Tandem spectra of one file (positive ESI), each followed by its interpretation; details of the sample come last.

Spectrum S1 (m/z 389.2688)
- peak 145.101 50 [C11H13+]
- peak 157.102 46
- peak 159.116 30 [C12H15+]
- peak 169.100 29 [C13H13+]
- peak 171.117 42 [C13H15+]
- peak 183.117 35 [C14H15+]
- peak 185.132 39 [C14H17+]
- peak 197.132 50 [C15H17+]
- peak 199.147 42 [C15H19+]
- peak 209.133 45 [C16H17+]
- peak 211.148 39 [C16H19+]
- peak 223.149 25
- peak 225.164 30 [C17H21+]
- peak 227.143 48 [C16H19O+]
- peak 235.148 33
- peak 245.155 39
- peak 253.159 27
- peak 271.168 24 [C18H23O2+]
- peak 317.227 51
- peak 335.236 89 [C24H31O+]
- peak 336.243 34
- peak 353.247 100 [C24H33O2+]
Assignment: [M+H-H2O]+ of C24H38O5, probably 7-Ketodeoxycholic acid, CC(CCC(=O)O)C1CCC2C3C(=O)CC4CC(O)CCC4(C)C3CC(O)C12C. Estimated probability 0.72. Retention 4.9 min.
Possible structures (probability): 7-Ketodeoxycholic acid, CC(CCC(=O)O)C1CCC2C3C(=O)CC4CC(O)CCC4(C)C3CC(O)C12C as [M+H-H2O]+: 72%; 9(11),(5beta)-Cholenic acid-3alpha-ol-12-one, CC(CCC(=O)O)C1CCC2C3CCC4CC(O)CCC4(C)C3=CC(=O)C12C as [M+H]+: 4%; none of these: 24%

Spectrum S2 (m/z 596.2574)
- peak 126.021 21
- peak 147.120 10 [C8H19S+]
- peak 148.072 11
- peak 199.146 11
- peak 208.067 33
- peak 211.096 14 [C11H15O4+]
- peak 211.133 12 [C12H19O3+]
- peak 213.115 10 [C14H15NO+•]
- peak 227.143 24 [C16H19O+]
- peak 234.076 10 [C12H12NO4+]
- peak 277.196 8
- peak 319.241 46 [C24H31+]
- peak 320.241 9
- peak 337.251 46 [C24H33O+]
- peak 338.256 19
- peak 355.257 12
- peak 365.146 11
- peak 383.164 15
- peak 462.269 100
- peak 463.269 32
- peak 480.275 18
- peak 593.343 9
Assignment: Likely formula C26H45NO10S2 ([M+H]+, ion C26H46NO10S2+). A better scan would help confirm this. Estimated probability 0.73. Retention 4.6 min.
Possible structures for C26H45NO10S2 [M+H]+ (probability): 3-Sulfocholyltaurine, CC(CCC(=O)NCCS(=O)(=O)O)C1CCC2C3C(O)CC4CC(OS(=O)(=O)O)CCC4(C)C3CC(O)C12C: 29%; CC(CCC(=O)NCCS(=O)(=O)O)C1CCC2C3C(OS(=O)(=O)O)CC4CC(O)CCC4(C)C3CC(O)C12C: 10%; CC(CCC(=O)NCCS(=O)(=O)O)C1CCC2C3C(OS(=O)(=O)O)C(O)C4CC(O)CCC4(C)C3CCC12C: 5%; none of these: 56%

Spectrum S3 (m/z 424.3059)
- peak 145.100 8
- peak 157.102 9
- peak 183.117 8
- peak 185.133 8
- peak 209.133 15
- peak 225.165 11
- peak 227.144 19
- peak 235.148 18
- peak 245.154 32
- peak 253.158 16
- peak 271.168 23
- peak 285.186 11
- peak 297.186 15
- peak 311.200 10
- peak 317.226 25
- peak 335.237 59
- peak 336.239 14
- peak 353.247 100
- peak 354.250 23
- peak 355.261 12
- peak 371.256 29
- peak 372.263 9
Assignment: Tentatively 7-Ketodeoxycholic acid, CC(CCC(=O)O)C1CCC2C3C(=O)CC4CC(O)CCC4(C)C3CC(O)C12C (C24H38O5, [M+NH4]+). Retention 4.9 min.

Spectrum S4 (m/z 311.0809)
- peak 92.050 10 [C6H6N+ from *c1ccc(N)cc1]
- peak 108.044 44 [C6H6NO+]
- peak 109.046 3
- peak 110.059 4
- peak 126.065 3
- peak 127.050 6 [C5H7N2O2+]
- peak 139.051 2
- peak 141.054 9 [C7H9O3+]
- peak 154.061 14 [C6H8N3O2+ from *Nc1cc(OC)nc(OC)n1]
- peak 155.068 7
- peak 156.011 28 [C6H6NO2S+ from *S(=O)(=O)c1ccc(N)cc1]
- peak 156.076 100 [C6H10N3O2+ from *Nc1cc(OC)nc(OC)n1]
- peak 157.014 2
- peak 157.047 4
- peak 157.080 10
- peak 172.052 2
- peak 173.057 20 [C9H7N3O+•]
- peak 218.024 12
- peak 230.080 7
- peak 231.083 2
- peak 245.103 13 [C12H13N4O2+]
- peak 311.082 15 [precursor]
Assignment: [M+H]+ of C12H14N4O4S, probably Sulfadimethoxine, COc1cc(NS(=O)(=O)c2ccc(N)cc2)nc(OC)n1. Estimated probability 0.78. Retention 3.8 min.
Possible structures for C12H14N4O4S [M+H]+ (probability): Sulfadimethoxine, COc1cc(NS(=O)(=O)c2ccc(N)cc2)nc(OC)n1: 78%; sulphamoprine, COc1cc(OC)nc(NS(=O)(=O)c2ccc(N)cc2)n1: 9%; Sulfadoxine, COc1ncnc(NS(=O)(=O)c2ccc(N)cc2)c1OC: 5%; none of these: 8%

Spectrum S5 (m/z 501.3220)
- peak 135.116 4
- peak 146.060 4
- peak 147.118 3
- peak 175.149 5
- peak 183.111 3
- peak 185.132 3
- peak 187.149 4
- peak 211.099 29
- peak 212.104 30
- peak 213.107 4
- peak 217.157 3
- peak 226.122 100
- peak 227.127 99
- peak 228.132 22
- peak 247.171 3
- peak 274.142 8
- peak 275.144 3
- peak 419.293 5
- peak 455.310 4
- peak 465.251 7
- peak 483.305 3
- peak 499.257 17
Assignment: Ion formula probably C30H45O6+. Some main peaks are unassigned, so the spectrum may be mixed. Retention 5.6 min.

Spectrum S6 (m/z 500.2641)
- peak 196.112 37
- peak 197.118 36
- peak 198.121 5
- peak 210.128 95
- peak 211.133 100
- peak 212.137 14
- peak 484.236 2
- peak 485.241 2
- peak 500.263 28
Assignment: Ion formula probably C31H35N2O4+. What was isolated is the M+1 isotope of that ion. Estimated probability 0.71. Retention 4.7 min.

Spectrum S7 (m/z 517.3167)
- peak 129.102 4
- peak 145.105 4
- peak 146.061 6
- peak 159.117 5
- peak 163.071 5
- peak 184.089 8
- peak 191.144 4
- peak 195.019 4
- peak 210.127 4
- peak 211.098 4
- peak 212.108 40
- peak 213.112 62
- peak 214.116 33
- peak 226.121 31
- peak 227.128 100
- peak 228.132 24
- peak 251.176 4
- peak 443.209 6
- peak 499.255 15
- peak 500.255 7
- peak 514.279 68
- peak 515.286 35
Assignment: Ion formula probably C30H45O7+. A better scan would help confirm this. Some main peaks are unassigned, so the spectrum may be mixed. Retention 5.3 min.

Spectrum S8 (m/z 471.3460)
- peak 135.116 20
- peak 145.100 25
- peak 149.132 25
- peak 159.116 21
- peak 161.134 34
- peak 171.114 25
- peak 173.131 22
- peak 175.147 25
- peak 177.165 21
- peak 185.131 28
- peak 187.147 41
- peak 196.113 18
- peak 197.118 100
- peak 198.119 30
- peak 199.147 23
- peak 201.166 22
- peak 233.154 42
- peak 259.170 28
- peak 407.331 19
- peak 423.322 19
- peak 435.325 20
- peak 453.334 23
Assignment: The ion is C30H47O4+. A better scan would help confirm this. Retention 5.5 min.

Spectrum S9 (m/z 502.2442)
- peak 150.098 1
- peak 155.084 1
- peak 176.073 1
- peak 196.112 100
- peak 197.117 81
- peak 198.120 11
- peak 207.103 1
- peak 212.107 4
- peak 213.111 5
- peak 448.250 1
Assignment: Unassigned. Retention 4.1 min.

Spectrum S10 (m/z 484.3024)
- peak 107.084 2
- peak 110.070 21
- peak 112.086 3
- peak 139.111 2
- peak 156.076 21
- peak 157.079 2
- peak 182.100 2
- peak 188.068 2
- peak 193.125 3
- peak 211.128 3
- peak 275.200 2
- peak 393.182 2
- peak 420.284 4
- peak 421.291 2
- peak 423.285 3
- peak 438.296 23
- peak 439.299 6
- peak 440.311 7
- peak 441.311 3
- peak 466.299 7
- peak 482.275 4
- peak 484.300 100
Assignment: Precursor loses CO2 to 440.311, CH2O2 to 438.296. Low-mass fragments fit 139.111 C9H15O+, 112.086 C5H10N3+. Retention 3.8 min.

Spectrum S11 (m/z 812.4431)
- peak 109.102 14
- peak 129.104 9
- peak 141.015 10
- peak 149.134 11
- peak 163.147 12 [C12H19+]
- peak 187.148 10 [C14H19+]
- peak 189.163 14 [C14H21+]
- peak 191.179 41 [C14H23+]
- peak 201.161 16
- peak 203.180 24
- peak 205.195 52 [C15H25+]
- peak 206.196 12
- peak 217.193 13
- peak 243.210 8 [C18H27+]
- peak 247.168 27 [C16H23O2+]
- peak 249.181 9
- peak 261.187 9
- peak 263.039 8 [C9H11O9+]
- peak 361.039 9 [C13H13O12+]
- peak 393.350 19 [C29H45+]
- peak 439.357 100 [C30H47O2+]
- peak 440.361 37
Assignment: [M+NH4]+ of C41H62O15; a weak lead is Betavulgaroside IV, CC1(C)CCC2(C(=O)O)CCC3(C)C(=CCC4C5(C)CCC(OC6OC(C(=O)O)C(O)C(OC(OCC(=O)O)C(O)C(=O)O)C6O)C(C)(C)C5CCC43C)C2C1 or something close to it. Estimated probability 0.51. Retention 6.0 min.
Possible structures for C41H62O15 [M+NH4]+ (probability): Betavulgaroside IV, CC1(C)CCC2(C(=O)O)CCC3(C)C(=CCC4C5(C)CCC(OC6OC(C(=O)O)C(O)C(OC(OCC(=O)O)C(O)C(=O)O)C6O)C(C)(C)C5CCC43C)C2C1: 43%; CC1C(OC2OC(C(=O)O)C(O)C(O)C2OC2OC(C(=O)O)C(O)C(O)C2O)CCC2(C)C1CCC1(C)C2CC=C2C3CC(C)(C(=O)O)CCC3(C)CCC21C: 7%; none of these: 50%

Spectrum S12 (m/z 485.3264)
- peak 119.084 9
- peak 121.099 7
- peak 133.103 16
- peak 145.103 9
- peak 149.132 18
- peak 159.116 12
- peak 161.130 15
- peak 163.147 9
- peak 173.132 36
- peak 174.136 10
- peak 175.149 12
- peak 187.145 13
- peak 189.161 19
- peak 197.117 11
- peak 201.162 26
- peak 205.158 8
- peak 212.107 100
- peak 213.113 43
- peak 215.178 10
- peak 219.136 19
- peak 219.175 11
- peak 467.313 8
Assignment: The ion is C30H45O5+. A better scan would help confirm this. Retention 5.0 min.

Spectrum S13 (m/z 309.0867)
- peak 180.080 5 [C13H10N+]
- peak 190.063 2
- peak 193.078 2
- peak 205.077 7
- peak 206.084 27 [C14H10N2+•]
- peak 207.089 18
- peak 208.079 3
- peak 217.075 2
- peak 218.074 2
- peak 221.068 2
- peak 232.062 3
- peak 233.068 2
- peak 234.080 7
- peak 235.084 11
- peak 236.069 4
- peak 236.093 3
- peak 263.081 100 [C16H11N2O2+]
- peak 264.086 19
- peak 264.235 1
- peak 281.094 5
- peak 282.091 2
- peak 292.226 8
Assignment: [M+H]+ of C17H12N2O4, probably Flazin, O=C(O)c1cc2c([nH]c3ccccc32)c(-c2ccc(CO)o2)n1. Estimated probability 0.80. Retention 4.1 min.
Possible structures for C17H12N2O4 [M+H]+ (probability): Flazin, O=C(O)c1cc2c([nH]c3ccccc32)c(-c2ccc(CO)o2)n1: 80%; none of these: 20%

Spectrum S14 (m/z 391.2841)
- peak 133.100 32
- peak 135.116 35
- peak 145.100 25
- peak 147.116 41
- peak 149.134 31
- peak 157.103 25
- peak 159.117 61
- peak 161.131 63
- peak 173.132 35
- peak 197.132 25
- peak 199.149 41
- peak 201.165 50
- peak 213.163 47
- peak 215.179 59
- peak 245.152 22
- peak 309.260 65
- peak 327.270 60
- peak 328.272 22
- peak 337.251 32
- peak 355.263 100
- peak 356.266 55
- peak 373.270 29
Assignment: Likely formula C24H38O4 ([M+H]+, ion C24H39O4+). Retention 5.5 min.

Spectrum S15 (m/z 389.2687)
- peak 143.085 28 [C11H11+]
- peak 145.101 29 [C11H13+]
- peak 157.101 34 [C12H13+]
- peak 159.117 27 [C12H15+]
- peak 169.101 23 [C13H13+]
- peak 175.112 23 [C12H15O+]
- peak 183.116 32 [C14H15+]
- peak 185.132 35 [C14H17+]
- peak 197.133 41 [C15H17+]
- peak 199.148 31 [C15H19+]
- peak 209.133 48
- peak 211.148 35 [C16H19+]
- peak 225.164 31 [C17H21+]
- peak 227.143 43 [C16H19O+]
- peak 235.147 35
- peak 245.153 33 [C16H21O2+]
- peak 253.159 27
- peak 271.169 30 [C18H23O2+]
- peak 317.227 36 [C24H29+]
- peak 335.236 100 [C24H31O+]
- peak 353.248 88
- peak 371.257 28 [C24H35O3+]
Assignment: [M+H-H2O]+ of C24H38O5, probably 7-Ketodeoxycholic acid, CC(CCC(=O)O)C1CCC2C3C(=O)CC4CC(O)CCC4(C)C3CC(O)C12C. Estimated probability 0.73. Retention 4.9 min.
Possible structures (probability): 7-Ketodeoxycholic acid, CC(CCC(=O)O)C1CCC2C3C(=O)CC4CC(O)CCC4(C)C3CC(O)C12C as [M+H-H2O]+: 73%; 9(11),(5beta)-Cholenic acid-3alpha-ol-12-one, CC(CCC(=O)O)C1CCC2C3CCC4CC(O)CCC4(C)C3=CC(=O)C12C as [M+H]+: 4%; none of these: 23%

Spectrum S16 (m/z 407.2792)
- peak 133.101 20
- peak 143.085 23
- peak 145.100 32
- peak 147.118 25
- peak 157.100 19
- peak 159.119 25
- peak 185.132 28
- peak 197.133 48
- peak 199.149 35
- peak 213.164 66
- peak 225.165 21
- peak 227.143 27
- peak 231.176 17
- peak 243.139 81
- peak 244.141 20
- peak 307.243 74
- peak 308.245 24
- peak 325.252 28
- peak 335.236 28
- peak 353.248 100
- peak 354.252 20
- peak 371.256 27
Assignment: [M+H]+ of C24H38O5, probably 3-alpha-7-beta-12-keto, CC(CCC(=O)O)C1CCC2C3C(O)CC4CC(O)CCC4(C)C3CC(=O)C12C. Retention 4.9 min.

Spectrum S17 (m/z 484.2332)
- peak 182.096 11 [C13H12N+]
- peak 183.081 6 [C13H11O+]
- peak 183.101 8 [C10H15O3+]
- peak 184.086 6 [C11H10N3+]
- peak 196.112 1
- peak 210.091 96 [C14H12NO+]
- peak 211.097 100 [C12H11N4+]
- peak 212.101 14
Assignment: [M+H]+ of C28H29N5O3; a weak lead is CN(C(=O)Oc1cccc(-c2ccc(N3CCOCC3)cc2)c1)C1(c2ccnc(C#N)n2)CCCC1 or something close to it. Estimated probability 0.51. Retention 5.7 min.

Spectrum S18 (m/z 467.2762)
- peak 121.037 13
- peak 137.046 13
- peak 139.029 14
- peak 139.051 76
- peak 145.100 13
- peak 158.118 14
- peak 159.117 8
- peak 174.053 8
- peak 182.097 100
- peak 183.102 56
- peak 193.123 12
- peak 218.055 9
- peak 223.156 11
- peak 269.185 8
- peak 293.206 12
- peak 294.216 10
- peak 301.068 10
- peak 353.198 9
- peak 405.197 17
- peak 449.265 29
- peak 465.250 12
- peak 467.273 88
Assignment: Precursor loses H2O to 449.265. Low-mass fragments fit 137.046 C5H5N4O+. Retention 4.3 min.

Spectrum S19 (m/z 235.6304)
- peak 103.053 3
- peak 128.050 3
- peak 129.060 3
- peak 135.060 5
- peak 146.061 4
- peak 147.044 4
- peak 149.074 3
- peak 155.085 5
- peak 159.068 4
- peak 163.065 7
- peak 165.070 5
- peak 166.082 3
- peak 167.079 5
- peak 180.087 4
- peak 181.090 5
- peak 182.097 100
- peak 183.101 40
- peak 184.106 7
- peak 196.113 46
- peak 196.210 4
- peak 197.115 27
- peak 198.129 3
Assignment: Unassigned. Retention 5.7 min.

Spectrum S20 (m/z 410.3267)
- peak 121.101 12 [C9H13+]
- peak 133.101 15 [C10H13+]
- peak 135.116 12 [C10H15+]
- peak 147.117 15 [C11H15+]
- peak 149.134 9
- peak 161.132 15 [C12H17+]
- peak 163.148 9 [C12H19+]
- peak 175.148 8 [C13H19+]
- peak 187.146 8
- peak 195.137 12 [C12H19O2+]
- peak 215.178 14 [C16H23+]
- peak 243.210 10
- peak 247.169 23
- peak 261.183 12
- peak 275.201 9
- peak 337.252 24
- peak 338.254 12
- peak 339.265 10
- peak 355.261 35
- peak 356.268 13
- peak 357.278 100 [C24H37O2+]
- peak 358.282 24
Assignment: Likely Deoxycholic acid, CC(CCC(=O)O)C1CCC2C3CCC4CC(O)CCC4(C)C3CC(O)C12C or a close isomer (C24H40O4, [M+NH4]+). Estimated probability 0.89. Retention 6.0 min.
Possible structures for C24H40O4 [M+NH4]+ (probability): Deoxycholic acid, CC(CCC(=O)O)C1CCC2C3CCC4CC(O)CCC4(C)C3CC(O)C12C: 15%; Hyodeoxycholic acid, CC(CCC(=O)O)C1CCC2C3CC(O)C4CC(O)CCC4(C)C3CCC12C: 11%; ChenoDeoxyCholic acid, CC(CCC(=O)O)C1CCC2C3C(O)CC4CC(O)CCC4(C)C3CCC12C: 7%; CC1CCC2(C)C(C1)CC(O)C1C3CCC(C(C)CCC(=O)O)C3C(O)CC12: 6%; CC(CCC(=O)O)C1CCC2C3CCC4CC(O)CCC4(C)C3C(O)CC12C: 4%; none of these: 57%

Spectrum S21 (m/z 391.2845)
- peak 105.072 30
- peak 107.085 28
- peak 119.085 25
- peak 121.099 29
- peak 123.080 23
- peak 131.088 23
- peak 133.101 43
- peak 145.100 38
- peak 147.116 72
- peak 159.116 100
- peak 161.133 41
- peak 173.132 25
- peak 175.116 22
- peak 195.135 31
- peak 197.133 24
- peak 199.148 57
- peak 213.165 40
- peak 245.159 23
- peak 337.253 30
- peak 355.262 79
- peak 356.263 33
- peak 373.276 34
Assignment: Likely formula C24H38O4 ([M+H]+, ion C24H39O4+). Retention 5.5 min.

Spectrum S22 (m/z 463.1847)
- peak 147.069 4
- peak 151.036 5 [C6H8NaO3+]
- peak 166.083 5 [C7H13NNaO2+]
- peak 168.085 4
- peak 178.084 7 [C8H13NNaO2+]
- peak 189.055 4 [C11H9O3+]
- peak 197.121 4
- peak 207.115 5 [C16H15+]
- peak 263.127 4 [C15H19O4+]
- peak 287.137 5
- peak 288.144 4 [C13H22NO6+]
- peak 297.155 5
- peak 339.158 4 [C21H23O4+]
- peak 341.153 4
- peak 342.159 12 [C22H23NaO2+•]
- peak 395.123 4
- peak 398.230 4
- peak 404.082 4
- peak 448.147 4
- peak 448.347 4
- peak 461.251 5
- peak 463.185 100 [precursor]
Assignment: [M+Na]+ of C24H28N2O6; a weak lead is Diferuloyl putrescine, COc1cc(C=CC(=O)NCCCCNC(=O)C=Cc2ccc(O)c(OC)c2)ccc1O or something close to it. Another ion of the same compound would help confirm this. Estimated probability 0.57. Retention 4.0 min.

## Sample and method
Sample origin: Mus musculus
MS platform: impact
Sample metadata: extract: methanol-water (1:1); health: healthy; method: C18 RP-UHPLC, Bruker Maxis Impact, positive ESI; material: caecum tissue
Project: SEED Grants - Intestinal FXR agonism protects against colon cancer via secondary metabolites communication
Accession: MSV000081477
